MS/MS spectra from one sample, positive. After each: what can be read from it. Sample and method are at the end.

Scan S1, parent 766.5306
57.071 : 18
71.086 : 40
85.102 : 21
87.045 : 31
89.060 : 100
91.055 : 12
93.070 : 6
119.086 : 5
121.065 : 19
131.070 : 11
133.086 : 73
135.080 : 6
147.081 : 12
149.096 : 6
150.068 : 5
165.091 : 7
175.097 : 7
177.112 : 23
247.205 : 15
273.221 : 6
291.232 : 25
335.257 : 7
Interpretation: Tentatively CCCCCCCCCc1ccc(OCCOCCOCCOCCOCCOCCOCCOCCOCCOCCOCCOCCO)cc1 or a related isomer (C39H72O13, [M+NH4]+). Confidence 0.52. Collision energy 27.5.
Ranked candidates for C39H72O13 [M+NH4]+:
  CCCCCCCCCc1ccc(OCCOCCOCCOCCOCCOCCOCCOCCOCCOCCOCCOCCO)cc1, p=0.33
  CCCCCCC(C)(C)c1ccc(OCCOCCOCCOCCOCCOCCOCCOCCOCCOCCOCCOCCO)cc1, p=0.04
  other, p=0.63

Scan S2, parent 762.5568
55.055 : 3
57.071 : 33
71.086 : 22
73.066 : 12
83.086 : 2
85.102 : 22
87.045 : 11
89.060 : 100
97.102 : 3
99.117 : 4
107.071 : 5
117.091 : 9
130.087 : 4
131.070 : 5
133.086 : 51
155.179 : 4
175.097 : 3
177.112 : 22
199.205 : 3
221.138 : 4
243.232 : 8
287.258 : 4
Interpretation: Likely formula C37H76O14 ([M+NH4]+, ion C37H80NO14+). Likely class: Organooxygen compounds. Confidence 0.88. Collision energy 27.5.
Ranked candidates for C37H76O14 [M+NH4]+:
  CCCCCCCCCCCOCCOCCOCCOCCOCCOCCOCCOCCOCCOCCOCCOCCOCCO, p=0.46
  other, p=0.54

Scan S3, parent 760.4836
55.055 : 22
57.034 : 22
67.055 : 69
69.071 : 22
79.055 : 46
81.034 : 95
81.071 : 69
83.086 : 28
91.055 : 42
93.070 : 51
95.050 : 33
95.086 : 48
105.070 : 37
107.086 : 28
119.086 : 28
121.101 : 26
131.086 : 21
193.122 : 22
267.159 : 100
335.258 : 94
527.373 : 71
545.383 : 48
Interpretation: Small ions: 95.086 C7H11+, 93.070 C7H9+, 91.055 C7H7+. Often a marker: 91.055 (benzyl or tropylium); isomers are possible. Collision energy 27.5.

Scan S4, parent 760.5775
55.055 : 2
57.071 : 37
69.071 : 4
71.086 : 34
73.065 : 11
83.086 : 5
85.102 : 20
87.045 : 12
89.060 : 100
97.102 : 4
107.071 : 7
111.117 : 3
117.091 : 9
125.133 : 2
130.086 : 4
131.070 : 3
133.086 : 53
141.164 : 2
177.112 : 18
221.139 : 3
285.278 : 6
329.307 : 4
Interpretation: Tentatively CCCCCCCCCCCCCCOCCOCCOCCOCCOCCOCCOCCOCCOCCOCCOCCOCCO or a related isomer (C38H78O13, [M+NH4]+). Likely class: Organooxygen compounds. Confidence 0.53. Collision energy 27.5.
Ranked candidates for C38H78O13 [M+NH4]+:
  CCCCCCCCCCCCCCOCCOCCOCCOCCOCCOCCOCCOCCOCCOCCOCCOCCO, p=0.53
  other, p=0.47

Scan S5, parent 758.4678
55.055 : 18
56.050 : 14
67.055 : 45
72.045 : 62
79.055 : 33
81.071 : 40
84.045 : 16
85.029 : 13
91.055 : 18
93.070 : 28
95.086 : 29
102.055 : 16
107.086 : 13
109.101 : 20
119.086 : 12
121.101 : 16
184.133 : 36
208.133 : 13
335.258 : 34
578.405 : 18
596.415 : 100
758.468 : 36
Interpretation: Ion formula probably C39H68NO13+. Confidence 0.77. Collision energy 27.5.

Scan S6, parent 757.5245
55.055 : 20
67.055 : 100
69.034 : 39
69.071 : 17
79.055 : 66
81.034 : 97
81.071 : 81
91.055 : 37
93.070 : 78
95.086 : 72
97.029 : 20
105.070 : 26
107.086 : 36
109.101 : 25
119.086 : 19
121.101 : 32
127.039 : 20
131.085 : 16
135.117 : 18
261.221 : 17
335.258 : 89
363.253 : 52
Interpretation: Small ions: 95.086 C7H11+, 93.070 C7H9+, 91.055 C7H7+. Often a marker: 91.055 (benzyl or tropylium); isomers are possible. Collision energy 27.5.

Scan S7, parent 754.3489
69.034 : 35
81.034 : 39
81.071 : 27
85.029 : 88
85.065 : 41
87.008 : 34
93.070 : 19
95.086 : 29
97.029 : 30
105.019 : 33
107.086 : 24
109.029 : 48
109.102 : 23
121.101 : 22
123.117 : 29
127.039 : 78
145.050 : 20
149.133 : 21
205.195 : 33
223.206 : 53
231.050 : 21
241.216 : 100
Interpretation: Likely formula C33H52O18 ([M+NH4]+, ion C33H56NO18+). Confidence 0.77. Collision energy 27.5.

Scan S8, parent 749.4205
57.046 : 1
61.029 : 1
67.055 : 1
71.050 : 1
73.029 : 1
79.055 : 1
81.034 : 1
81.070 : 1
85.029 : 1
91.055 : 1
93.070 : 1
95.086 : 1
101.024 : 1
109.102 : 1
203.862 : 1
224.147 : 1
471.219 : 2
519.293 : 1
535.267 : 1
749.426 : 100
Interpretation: Small ions: 91.055 C7H7+, 81.070 C6H9+, 79.055 C6H7+. Often a marker: 91.055 (benzyl or tropylium); isomers are possible. Collision energy 27.5.

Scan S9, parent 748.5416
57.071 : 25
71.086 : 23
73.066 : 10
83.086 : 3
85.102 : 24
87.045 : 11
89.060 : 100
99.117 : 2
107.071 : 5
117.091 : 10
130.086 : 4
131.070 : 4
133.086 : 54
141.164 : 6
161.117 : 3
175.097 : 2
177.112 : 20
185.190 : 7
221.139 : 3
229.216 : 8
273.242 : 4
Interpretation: Tentatively CCCCCCCCCCOCCOCCOCCOCCOCCOCCOCCOCCOCCOCCOCCOCCOCCO or a related isomer (C36H74O14, [M+NH4]+). Likely class: Organooxygen compounds. Confidence 0.60. Collision energy 27.5.
Ranked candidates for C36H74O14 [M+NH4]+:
  CCCCCCCCCCOCCOCCOCCOCCOCCOCCOCCOCCOCCOCCOCCOCCOCCO, p=0.60
  other, p=0.40

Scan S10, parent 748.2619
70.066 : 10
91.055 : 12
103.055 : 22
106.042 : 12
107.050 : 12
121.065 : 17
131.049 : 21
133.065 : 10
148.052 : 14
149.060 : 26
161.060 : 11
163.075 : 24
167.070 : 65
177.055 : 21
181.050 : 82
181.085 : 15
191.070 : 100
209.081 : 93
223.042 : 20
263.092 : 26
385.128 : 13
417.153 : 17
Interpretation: Small ions: 167.070 C9H11O3+, 121.065 C8H9O+, 103.055 C8H7+. Collision energy 27.5.

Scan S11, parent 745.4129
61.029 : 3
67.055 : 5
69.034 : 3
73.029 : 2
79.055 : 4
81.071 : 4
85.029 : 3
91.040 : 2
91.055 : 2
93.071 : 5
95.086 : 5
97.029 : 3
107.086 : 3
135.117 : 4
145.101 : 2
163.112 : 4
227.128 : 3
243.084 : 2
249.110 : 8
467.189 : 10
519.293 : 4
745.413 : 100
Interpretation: Likely formula C39H62O12 ([M+Na]+, ion C39H62NaO12+). Confidence 0.78. Collision energy 27.5.

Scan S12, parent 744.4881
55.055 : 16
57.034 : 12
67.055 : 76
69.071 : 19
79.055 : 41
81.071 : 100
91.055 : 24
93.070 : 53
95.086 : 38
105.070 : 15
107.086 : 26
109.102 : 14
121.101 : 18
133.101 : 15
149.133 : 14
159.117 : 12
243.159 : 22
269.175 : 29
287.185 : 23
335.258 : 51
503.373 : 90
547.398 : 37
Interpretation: Small ions: 107.086 C8H11+, 95.086 C7H11+, 93.070 C7H9+. Collision energy 27.5.

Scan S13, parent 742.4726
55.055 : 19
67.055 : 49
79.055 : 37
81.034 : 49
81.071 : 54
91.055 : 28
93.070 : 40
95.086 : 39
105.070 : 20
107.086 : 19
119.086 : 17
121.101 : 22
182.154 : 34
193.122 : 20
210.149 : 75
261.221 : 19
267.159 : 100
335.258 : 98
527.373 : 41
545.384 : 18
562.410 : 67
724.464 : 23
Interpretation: Ion formula probably C39H68NO12+. Confidence 0.76. Collision energy 27.5.

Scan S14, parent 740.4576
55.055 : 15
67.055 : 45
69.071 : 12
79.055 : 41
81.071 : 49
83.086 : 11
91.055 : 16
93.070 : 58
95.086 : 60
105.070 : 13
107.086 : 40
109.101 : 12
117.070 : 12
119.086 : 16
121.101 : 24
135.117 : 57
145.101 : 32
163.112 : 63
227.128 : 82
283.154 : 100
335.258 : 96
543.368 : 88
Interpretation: Ion formula probably C39H66NO12+. Confidence 0.64. Collision energy 27.5.

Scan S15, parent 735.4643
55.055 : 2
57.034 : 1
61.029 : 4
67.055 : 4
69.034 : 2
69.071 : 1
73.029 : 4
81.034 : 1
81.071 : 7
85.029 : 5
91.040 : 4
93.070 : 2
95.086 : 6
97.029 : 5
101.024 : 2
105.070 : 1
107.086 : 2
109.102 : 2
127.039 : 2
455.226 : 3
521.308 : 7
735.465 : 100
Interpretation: Small ions: 97.029 C5H5O2+, 95.086 C7H11+, 93.070 C7H9+. Collision energy 27.5.

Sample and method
Organism listed for the study: Hemerocallis fulva
Acquired on: Q Exactive
Title: Reference metabolome of Hemerocallis fulva, several tissues, redundant spectra removed
